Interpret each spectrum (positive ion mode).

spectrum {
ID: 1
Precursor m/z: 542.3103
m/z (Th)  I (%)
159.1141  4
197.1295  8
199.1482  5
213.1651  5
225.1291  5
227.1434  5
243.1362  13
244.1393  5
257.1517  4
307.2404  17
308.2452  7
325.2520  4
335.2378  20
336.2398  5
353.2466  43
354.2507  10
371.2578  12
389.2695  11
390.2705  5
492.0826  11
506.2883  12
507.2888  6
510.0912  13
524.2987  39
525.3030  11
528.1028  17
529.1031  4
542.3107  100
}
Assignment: C31H44NO7+; most likely C31H43NO7 as [M+H]+. No structure assigned. This scan alone may not settle the call. Estimated probability 0.74. RT 274 s.
Fragment ions: 542.3107 = precursor; 524.2987 = C31H42NO6+ (H2O lost); 506.2883 = C31H40NO5+ (2 H2O lost); 389.2695 = C24H37O4+ (C7H7NO3 lost); 371.2578 = C24H35O3+ (C7H9NO4 lost); 353.2466 = C24H33O2+ (C7H11NO5 lost); 335.2378 = C24H31O+; 325.2520 = C23H33O+; 307.2404 = C23H31+; 257.1517 = C17H21O2+; 243.1362 = C16H19O2+; 227.1434 = C16H19O+; 199.1482 = C15H19+

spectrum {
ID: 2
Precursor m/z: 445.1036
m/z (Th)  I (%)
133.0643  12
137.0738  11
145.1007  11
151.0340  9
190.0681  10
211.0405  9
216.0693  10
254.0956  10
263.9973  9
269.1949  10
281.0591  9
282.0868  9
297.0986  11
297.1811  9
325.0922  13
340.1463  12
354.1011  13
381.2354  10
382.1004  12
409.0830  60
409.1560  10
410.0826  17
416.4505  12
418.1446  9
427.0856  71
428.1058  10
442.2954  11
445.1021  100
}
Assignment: Precursor loses 2 H2O to 409.0830. Low-mass fragments fit 145.1007 C11H13+. No confident formula. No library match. RT 286 s.

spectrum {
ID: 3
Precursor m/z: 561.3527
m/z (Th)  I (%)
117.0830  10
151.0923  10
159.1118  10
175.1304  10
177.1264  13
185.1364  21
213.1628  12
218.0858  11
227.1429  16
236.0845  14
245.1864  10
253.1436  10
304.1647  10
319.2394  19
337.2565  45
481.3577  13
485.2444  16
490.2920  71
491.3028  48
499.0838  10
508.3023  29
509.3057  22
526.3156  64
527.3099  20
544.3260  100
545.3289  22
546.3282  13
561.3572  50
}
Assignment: Precursor loses NH3 to 544.3260, H2O + NH3 to 526.3156. No confident formula. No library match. RT 289 s.

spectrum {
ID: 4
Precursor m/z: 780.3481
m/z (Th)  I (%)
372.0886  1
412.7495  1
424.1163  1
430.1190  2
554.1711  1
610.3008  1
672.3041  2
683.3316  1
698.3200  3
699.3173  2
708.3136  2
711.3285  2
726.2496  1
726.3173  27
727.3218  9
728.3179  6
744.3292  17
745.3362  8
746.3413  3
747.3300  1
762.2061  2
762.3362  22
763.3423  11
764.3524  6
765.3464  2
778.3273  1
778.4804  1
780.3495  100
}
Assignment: Precursor loses H2O to 762.3362, 2 H2O to 744.3292, 3 H2O to 726.3173. No confident formula. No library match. RT 296 s.

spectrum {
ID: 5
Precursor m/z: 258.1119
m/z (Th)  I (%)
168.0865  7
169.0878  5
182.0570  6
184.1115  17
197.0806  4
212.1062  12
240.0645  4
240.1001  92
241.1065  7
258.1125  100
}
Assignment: Tentative composition C15H16NO3+. This scan alone may not settle the call. Estimated probability 0.65. RT 300 s.
Fragment ions: 258.1125 = precursor; 240.1001 = C15H14NO2+ (H2O lost); 212.1062 = C14H14NO+ (CH2O2 lost); 184.1115 = C13H14N+ (C2H2O3 lost)

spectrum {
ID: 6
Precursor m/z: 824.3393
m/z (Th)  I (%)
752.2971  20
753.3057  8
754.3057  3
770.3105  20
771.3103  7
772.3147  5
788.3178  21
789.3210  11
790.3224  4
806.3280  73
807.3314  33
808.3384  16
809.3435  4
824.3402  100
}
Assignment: Precursor loses H2O to 806.3280, 2 H2O to 788.3178. No confident formula. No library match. RT 313 s.

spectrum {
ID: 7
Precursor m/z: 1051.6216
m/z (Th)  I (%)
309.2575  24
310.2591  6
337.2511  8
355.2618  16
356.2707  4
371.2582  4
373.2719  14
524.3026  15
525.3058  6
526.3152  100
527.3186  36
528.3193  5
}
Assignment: Tentative composition C62H87N2O12+. This ion alone may not settle the call. Much of the strong signal is not assigned to this ion. RT 315 s.

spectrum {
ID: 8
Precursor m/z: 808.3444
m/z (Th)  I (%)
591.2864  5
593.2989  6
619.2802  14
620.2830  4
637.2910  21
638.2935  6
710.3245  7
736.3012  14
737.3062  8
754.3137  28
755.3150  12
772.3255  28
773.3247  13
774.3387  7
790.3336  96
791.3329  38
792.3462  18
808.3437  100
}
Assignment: Precursor loses H2O to 790.3336, 2 H2O to 772.3255, 3 H2O to 754.3137. No confident formula. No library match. RT 321 s.

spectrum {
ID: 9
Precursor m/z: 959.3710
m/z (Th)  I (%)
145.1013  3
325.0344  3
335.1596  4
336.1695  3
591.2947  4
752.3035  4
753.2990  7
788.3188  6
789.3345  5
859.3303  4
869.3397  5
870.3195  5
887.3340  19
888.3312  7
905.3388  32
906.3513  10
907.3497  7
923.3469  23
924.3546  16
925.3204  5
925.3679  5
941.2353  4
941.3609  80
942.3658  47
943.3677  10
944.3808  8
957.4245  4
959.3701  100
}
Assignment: Precursor loses H2O to 941.3609, 2 H2O to 923.3469, 3 H2O to 905.3388. No confident formula. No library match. RT 322 s.

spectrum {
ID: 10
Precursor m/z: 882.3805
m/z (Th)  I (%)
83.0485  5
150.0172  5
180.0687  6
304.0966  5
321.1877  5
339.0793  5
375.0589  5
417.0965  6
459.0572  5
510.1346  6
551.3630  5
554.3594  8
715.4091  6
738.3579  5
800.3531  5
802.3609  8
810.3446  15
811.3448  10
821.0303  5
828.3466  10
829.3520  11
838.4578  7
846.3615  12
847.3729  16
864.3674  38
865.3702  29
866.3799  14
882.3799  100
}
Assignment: Precursor loses H2O to 864.3674, 2 H2O to 846.3615, 3 H2O to 828.3466. No confident formula. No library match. RT 327 s.

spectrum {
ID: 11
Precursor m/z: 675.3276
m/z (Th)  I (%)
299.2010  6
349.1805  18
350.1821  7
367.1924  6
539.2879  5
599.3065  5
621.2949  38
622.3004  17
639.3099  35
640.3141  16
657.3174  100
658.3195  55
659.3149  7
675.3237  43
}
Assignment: Precursor loses H2O to 657.3174, 3 H2O to 621.2949. Tentative formulas, best first: C34H53NaO10P+ 0.12. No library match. RT 338 s.

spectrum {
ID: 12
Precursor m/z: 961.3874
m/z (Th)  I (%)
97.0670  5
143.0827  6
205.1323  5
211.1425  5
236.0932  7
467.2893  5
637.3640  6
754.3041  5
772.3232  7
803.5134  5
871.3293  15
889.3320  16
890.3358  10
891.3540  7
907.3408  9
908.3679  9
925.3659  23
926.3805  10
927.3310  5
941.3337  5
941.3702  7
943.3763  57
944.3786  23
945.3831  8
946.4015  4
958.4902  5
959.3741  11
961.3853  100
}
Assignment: Precursor loses H2O to 943.3763, 2 H2O to 925.3659. No confident formula. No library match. RT 340 s.

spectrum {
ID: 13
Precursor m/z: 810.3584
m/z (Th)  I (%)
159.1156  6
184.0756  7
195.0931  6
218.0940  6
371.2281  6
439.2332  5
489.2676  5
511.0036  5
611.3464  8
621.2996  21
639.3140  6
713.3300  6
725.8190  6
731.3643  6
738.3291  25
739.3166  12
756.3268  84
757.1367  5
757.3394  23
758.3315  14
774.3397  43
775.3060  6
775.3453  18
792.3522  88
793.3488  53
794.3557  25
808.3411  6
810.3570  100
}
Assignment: Precursor loses 2 H2O to 774.3397, 3 H2O to 756.3268. No confident formula. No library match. RT 343 s.

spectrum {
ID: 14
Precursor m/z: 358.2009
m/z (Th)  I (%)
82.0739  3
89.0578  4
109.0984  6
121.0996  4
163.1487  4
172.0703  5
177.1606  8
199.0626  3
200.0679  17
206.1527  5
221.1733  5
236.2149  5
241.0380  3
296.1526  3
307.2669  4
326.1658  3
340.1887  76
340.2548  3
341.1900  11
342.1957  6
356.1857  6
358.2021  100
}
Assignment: Tentative composition C21H28NO4+. Estimated probability 0.66. RT 348 s.
Fragment ions: 358.2021 = precursor; 340.1887 = C21H26NO3+ (H2O lost); 206.1527 = C13H20NO+ (C8H8O3 lost); 163.1487 = C12H19+ (C9H9NO4 lost)

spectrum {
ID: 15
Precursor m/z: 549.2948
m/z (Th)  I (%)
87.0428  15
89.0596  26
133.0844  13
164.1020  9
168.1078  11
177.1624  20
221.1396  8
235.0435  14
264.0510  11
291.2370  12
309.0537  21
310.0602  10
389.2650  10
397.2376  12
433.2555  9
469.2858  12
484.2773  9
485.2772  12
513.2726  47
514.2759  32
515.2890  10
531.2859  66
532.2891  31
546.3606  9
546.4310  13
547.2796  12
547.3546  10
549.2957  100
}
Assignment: Precursor loses 2 H2O to 513.2726, CH2O2 + H2O to 485.2772. Low-mass fragments fit 89.0596 C4H9O2+, 87.0428 C4H7O2+. Often a marker: 89.0596 (polyethylene glycol unit); isomers are possible. No confident formula. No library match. RT 362 s.

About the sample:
Sample origin: Homo sapiens
MS platform: maXis
Study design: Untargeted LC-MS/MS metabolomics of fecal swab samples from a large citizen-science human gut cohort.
Clinical group: unhealthy (not otherwise specified)
Extract: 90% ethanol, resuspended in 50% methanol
Material: feces
Study: AmericanGut3K dataset
Keywords: Fecal
